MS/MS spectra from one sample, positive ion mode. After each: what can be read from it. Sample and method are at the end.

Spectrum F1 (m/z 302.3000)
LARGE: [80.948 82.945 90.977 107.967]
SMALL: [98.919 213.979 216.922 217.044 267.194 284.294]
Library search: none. Formula: undetermined. Elutes at 1214 s. Collision energy 25.

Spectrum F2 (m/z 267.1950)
LARGE: [80.948 90.977 249.185 [C16H25O2+ loss of H2O] 267.196 [C16H27O3+ (precursor)]]
SMALL: [81.070 [C6H9+] 82.945 95.086 [C7H11+] 109.101 [C8H13+] 133.101 [C10H13+] 239.200]
Composition C16H27O3+; not identified further. Estimated probability 0.95. Elutes at 1217 s. Collision energy 25.

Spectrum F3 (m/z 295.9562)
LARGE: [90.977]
Reads as inorganic or metal-containing ion. Estimated probability 0.80. Elutes at 1218 s. Collision energy 25.

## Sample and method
Species: Homo sapiens
Instrument: ABI Sciex 6600 TripleTOF
Sample metadata: genotype: circLARP2 knockout; strain: PLC/PRF/5 (PLC) hepatocellular carcinoma cell line; material: Cultured cells; chromatography: HILIC; ACQUITY UPLC BEH Amide (100 x 2.1mm,1.7um)
Title: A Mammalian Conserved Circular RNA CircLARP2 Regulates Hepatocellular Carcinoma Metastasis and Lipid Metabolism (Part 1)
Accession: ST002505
